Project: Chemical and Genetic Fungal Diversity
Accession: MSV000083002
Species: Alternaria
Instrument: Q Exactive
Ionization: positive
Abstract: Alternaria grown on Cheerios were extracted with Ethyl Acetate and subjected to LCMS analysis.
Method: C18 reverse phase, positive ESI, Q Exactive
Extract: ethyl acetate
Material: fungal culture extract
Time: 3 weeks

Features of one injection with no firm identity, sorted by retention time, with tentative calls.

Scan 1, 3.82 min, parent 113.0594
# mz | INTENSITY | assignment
67.0542 | 6 | C5H7+ loss of CH2O2
68.0494 | 3 | 
69.0334 | 70 | C4H5O+ loss of C2H4O
69.0698 | 4 | C5H9+ loss of CO2
70.0286 | 5 | 
70.0650 | 5 | 
71.0490 | 4 | C4H7O+ loss of C2H2O
79.0541 | 5 | 
95.0490 | 3 | C6H7O+ loss of H2O
96.0806 | 11 | 
113.0594 | 100 | C6H9O2+ (precursor)
ID: [M+H-H2O]+ of C6H10O3; best candidate, uncertain: (Hydroxyethyl)methacrylate, C=C(C)C(=O)OCCO. (p = 0.67).
Candidates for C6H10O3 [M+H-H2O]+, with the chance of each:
- (Hydroxyethyl)methacrylate, C=C(C)C(=O)OCCO: 67%
- not listed: 33%

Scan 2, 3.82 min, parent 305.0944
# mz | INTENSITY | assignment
69.0334 | 6 | C4H5O+
113.0594 | 86 | C6H9O2+ loss of C9H8N2OS
114.0629 | 8 | 
136.0390 | 5 | C7H6NO2+ loss of C8H11NOS
161.0592 | 5 | C10H9O2+ loss of C5H8N2OS
165.0657 | 6 | C8H9N2O2+ loss of C7H8OS
173.0290 | 5 | 
174.0368 | 36 | C10H8NS+ loss of C5H9NO3
175.0384 | 24 | C10H7O3+ loss of C5H10N2S
176.0457 | 6 | 
187.0456 | 9 | 
189.0472 | 14 | C10H9N2S+ loss of C5H8O3
189.0904 | 6 | C12H13O2+ loss of C3H4N2OS
199.0750 | 10 | C13H11O2+ loss of C2H6N2OS
201.0239 | 28 | C11H7NOS+•
201.0907 | 5 | C13H13O2+ loss of C2H4N2OS
202.0316 | 15 | C11H8NOS+ loss of C4H9NO2
202.0681 | 55 | C12H12NS+ loss of C3H5NO3
203.0334 | 77 | 
203.0700 | 10 | 
204.0500 | 10 | 
217.0426 | 9 | C11H9N2OS+ loss of C4H8O2
217.0854 | 54 | C13H13O3+ loss of C2H4N2S
230.0639 | 8 | 
231.0657 | 5 | 
232.0692 | 11 | 
244.0295 | 22 | C12H8N2O2S+•
245.0415 | 12 | 
245.0799 | 100 | 
246.0833 | 8 | 
258.0675 | 7 | 
273.0686 | 12 | C14H13N2O2S+ loss of CH4O
274.0762 | 7 | 
274.9978 | 10 | 
276.0692 | 10 | 
305.0946 | 84 | C15H17N2O3S+ (precursor)
ID: Ion C15H17N2O3S+, likely [M+H]+ of C15H16N2O3S; structure open. (p = 0.72)

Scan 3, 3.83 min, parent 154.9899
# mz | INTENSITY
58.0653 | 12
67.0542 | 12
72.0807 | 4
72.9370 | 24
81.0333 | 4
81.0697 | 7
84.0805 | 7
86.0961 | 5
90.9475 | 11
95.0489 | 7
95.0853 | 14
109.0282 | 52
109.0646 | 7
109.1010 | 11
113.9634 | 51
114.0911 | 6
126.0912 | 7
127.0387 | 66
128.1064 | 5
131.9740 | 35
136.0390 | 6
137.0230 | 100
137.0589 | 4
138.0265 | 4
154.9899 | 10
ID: Reads as iron adduct ion (FeC4H7N2O+). (p = 0.93)

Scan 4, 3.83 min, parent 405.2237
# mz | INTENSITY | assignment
81.0697 | 2 | C6H9+
163.0361 | 5 | C7H8NaO3+
247.1662 | 45 | C14H24NaO2+ loss of C7H10O4
248.1694 | 5 | 
348.0713 | 3 | 
387.2128 | 7 | C21H32NaO5+ loss of H2O
405.2235 | 100 | C21H34NaO6+ (precursor)
ID: Ion C21H34NaO6+, likely [M+Na]+ of C21H34O6; structure open. A better scan would help confirm this. (p = 0.75)

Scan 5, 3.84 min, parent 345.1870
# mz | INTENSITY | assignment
163.0722 | 55 | 
177.0878 | 100 | 
207.0983 | 60 | 
239.1245 | 9 | C11H20NaO4+ loss of C4H10O3
269.1348 | 5 | C12H22NaO5+ loss of C3H8O2
ID: Tentative composition C15H30NaO7+. This ion alone may not settle the call. (p = 0.72)

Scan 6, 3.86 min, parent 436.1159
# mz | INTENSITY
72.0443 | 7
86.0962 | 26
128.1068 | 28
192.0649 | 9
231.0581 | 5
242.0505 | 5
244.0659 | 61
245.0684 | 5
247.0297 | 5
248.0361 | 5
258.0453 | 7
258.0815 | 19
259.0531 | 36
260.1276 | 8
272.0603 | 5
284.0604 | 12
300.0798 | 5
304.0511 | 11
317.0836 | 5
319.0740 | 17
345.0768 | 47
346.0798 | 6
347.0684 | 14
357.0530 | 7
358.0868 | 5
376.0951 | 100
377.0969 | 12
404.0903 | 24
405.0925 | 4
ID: Neutral losses: CH4O to 404.0903, C2H4O2 to 376.0951. Formula candidates: C19H22N3O7S+ (score 0.87, explains 96%). Top candidate: [M+H]+ of C19H21N3O7S. Assuming C19H22N3O7S+: fragment formulas: 404.0903 C18H18N3O6S+, 376.0951 C17H18N3O5S+, 357.0530 C17H13N2O5S+, 347.0684 C16H15N2O5S+, 319.0740 C15H15N2O4S+, 317.0836 C17H17O4S+, 300.0798 C15H14N3O2S+, 260.1276 C15H18NO3+, 259.0531 C13H11N2O2S+, 248.0361 C12H10NO3S+, 231.0581 C12H11N2OS+, 192.0649 C10H10NO3+, 128.1068 C7H14NO+, 86.0962 C5H12N+, 72.0443 C3H6NO+.

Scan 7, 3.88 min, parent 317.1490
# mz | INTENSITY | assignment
120.0805 | 15 | C8H10N+ loss of C9H11NO4
148.0753 | 100 | C9H10NO+ loss of C8H11NO3
149.0787 | 4 | 
170.0597 | 4 | C11H8NO+ loss of C6H13NO3
272.0799 | 7 | 
299.1382 | 12 | C17H19N2O3+ loss of H2O
ID: Tentative composition C17H21N2O4+. (p = 0.81)

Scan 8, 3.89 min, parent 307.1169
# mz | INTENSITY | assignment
175.0384 | 9 | C10H7O3+ loss of C6H12O3
203.0334 | 100 | C11H7O4+ loss of C5H12O2
204.0366 | 7 | 
238.0855 | 6 | 
249.0542 | 5 | 
261.0753 | 6 | C14H13O5+ loss of C2H6O
266.0805 | 33 | 
289.1067 | 14 | C16H17O5+ loss of H2O
289.1783 | 4 | 
ID: Ion C16H19O6+, likely [M+H]+ of C16H18O6; structure open. (p = 0.78)

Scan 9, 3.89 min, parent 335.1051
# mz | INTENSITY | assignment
174.0364 | 6 | C10H8NS+ loss of C6H11NO4
175.0446 | 10 | C10H9NS+•
203.0394 | 81 | C11H9NOS+•
204.0436 | 6 | 
216.0708 | 5 | 
229.0423 | 8 | C12H9N2OS+ loss of C4H10O3
244.0658 | 62 | C13H12N2OS+•
245.0690 | 4 | 
272.0605 | 18 | C14H12N2O2S+•
273.0676 | 5 | C14H13N2O2S+ loss of C2H6O2
275.0842 | 59 | C14H15N2O2S+ loss of C2H4O2
276.0872 | 5 | 
293.0577 | 4 | C13H13N2O4S+ loss of C3H6
303.0787 | 100 | C15H15N2O3S+ loss of CH4O
304.0817 | 9 | 
ID: Ion C16H19N2O4S+, likely [M+H]+ of C16H18N2O4S; structure open. (p = 0.88)

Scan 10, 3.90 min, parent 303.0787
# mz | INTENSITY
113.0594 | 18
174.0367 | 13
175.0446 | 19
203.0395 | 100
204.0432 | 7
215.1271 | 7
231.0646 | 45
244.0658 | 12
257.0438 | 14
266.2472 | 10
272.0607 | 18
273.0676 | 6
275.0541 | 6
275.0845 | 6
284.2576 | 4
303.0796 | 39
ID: Neutral losses: C5H7NO3 to 174.0367. By mass alone: 113.0594 C6H9O2+.

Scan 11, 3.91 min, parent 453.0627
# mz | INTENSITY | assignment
286.0616 | 16 | C19H10O3+•
287.0695 | 100 | C19H11O3+ loss of C4H6O5S
288.0746 | 20 | 
314.0565 | 8 | 
315.0642 | 49 | C20H11O4+ loss of C3H6O4S
316.0714 | 38 | C20H12O4+•
317.0757 | 4 | 
333.0755 | 12 | C20H13O5+ loss of C3H4O3S
343.0414 | 15 | C21H11O3S+ loss of C2H6O5
371.0359 | 39 | 
372.0392 | 5 | 
389.0464 | 7 | C22H13O5S+ loss of CH2O2 + H2O
399.0310 | 12 | 
417.0413 | 7 | C23H13O6S+ loss of 2 H2O
435.0518 | 81 | C23H15O7S+ loss of H2O
436.0551 | 11 | 
453.0631 | 6 | C23H17O8S+ (precursor)
ID: Ion C23H17O8S+, likely [M+H]+ of C23H16O8S; structure open. (p = 0.78)

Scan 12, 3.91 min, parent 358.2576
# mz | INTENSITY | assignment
62.0601 | 5 | C2H8NO+
81.0697 | 6 | C6H9+
101.0231 | 5 | C4H5O3+
102.0911 | 100 | C5H12NO+
123.1165 | 16 | C9H15+
358.2578 | 46 | C19H36NO5+ (precursor)
ID: Tentative composition C19H36NO5+. (p = 0.61).
Candidates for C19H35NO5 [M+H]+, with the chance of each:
- CCCCOC(=O)CCC(=O)OC1CC(C)(C)N(CCO)C(C)(C)C1 (in silico): 12%
- not listed: 88%

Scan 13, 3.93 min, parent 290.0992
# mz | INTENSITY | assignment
81.0697 | 20 | C6H9+
83.0101 | 10 | C2H4NaO2+
85.0646 | 17 | C5H9O+
93.0696 | 9 | C7H9+ loss of C6H8NNaO5
95.0854 | 25 | C7H11+ loss of C6H6NNaO5
101.0596 | 16 | C5H9O2+ loss of C8H8NNaO3
105.0695 | 13 | C8H9+ loss of C5H8NNaO5
108.0441 | 27 | C6H6NO+ loss of C7H11NaO4
109.0648 | 11 | C7H9O+ loss of C6H8NNaO4
109.1010 | 9 | C8H13+ loss of C5H4NNaO5
119.0854 | 10 | C9H11+ loss of C4H6NNaO5
121.0642 | 9 | C8H9O+ loss of C5H8NNaO4
122.0599 | 9 | C7H8NO+ loss of C6H9NaO4
123.0799 | 13 | C8H11O+ loss of C5H6NNaO4
123.1168 | 9 | C9H15+ loss of C4H2NNaO5
145.1008 | 9 | C11H13+ loss of C2H4NNaO5
159.1167 | 9 | C12H15+ loss of CH2NNaO5
161.0956 | 11 | C11H13O+ loss of C2H4NNaO4
162.0905 | 10 | C10H12NO+ loss of C3H5NaO4
180.1014 | 37 | C10H14NO2+ loss of C3H3NaO3
181.0491 | 9 | C9H9O4+ loss of C4H8NNaO
208.0963 | 76 | C11H14NO3+ loss of C2H3NaO2
215.0695 | 13 | C13H11O3+ loss of H6NNaO2
217.0857 | 10 | C13H13O3+ loss of H4NNaO2
230.0781 | 100 | C11H13NNaO3+ loss of C2H4O2
243.0645 | 23 | 
245.0800 | 21 | 
261.0757 | 11 | 
271.0597 | 42 | 
271.1664 | 9 | 
272.0633 | 13 | 
272.1267 | 11 | 
273.0751 | 16 | 
273.1845 | 12 | 
274.0466 | 26 | 
290.1000 | 48 | C13H17NNaO5+ (precursor)
ID: Tentative composition C13H17NNaO5+. (p = 0.63)

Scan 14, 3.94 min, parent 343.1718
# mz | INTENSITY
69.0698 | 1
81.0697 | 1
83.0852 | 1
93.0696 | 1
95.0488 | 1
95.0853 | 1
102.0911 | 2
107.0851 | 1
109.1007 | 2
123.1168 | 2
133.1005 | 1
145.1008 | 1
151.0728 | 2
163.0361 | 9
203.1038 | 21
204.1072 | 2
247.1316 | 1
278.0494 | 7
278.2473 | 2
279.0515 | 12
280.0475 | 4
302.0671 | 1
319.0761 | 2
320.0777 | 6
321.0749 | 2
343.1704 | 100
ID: By mass alone: 123.1168 C9H15+, 109.1007 C8H13+, 102.0911 C5H12NO+, 95.0853 C7H11+, 95.0488 C6H7O+, 81.0697 C6H9+.

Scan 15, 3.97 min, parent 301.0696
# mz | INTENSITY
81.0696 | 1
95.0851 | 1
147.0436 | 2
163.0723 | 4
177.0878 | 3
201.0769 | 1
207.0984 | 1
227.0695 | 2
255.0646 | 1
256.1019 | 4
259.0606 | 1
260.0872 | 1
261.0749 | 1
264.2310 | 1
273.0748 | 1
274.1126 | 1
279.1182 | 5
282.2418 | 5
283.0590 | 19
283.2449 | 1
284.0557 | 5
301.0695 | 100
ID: Ion formula C16H13O6+; adduct and structure open.
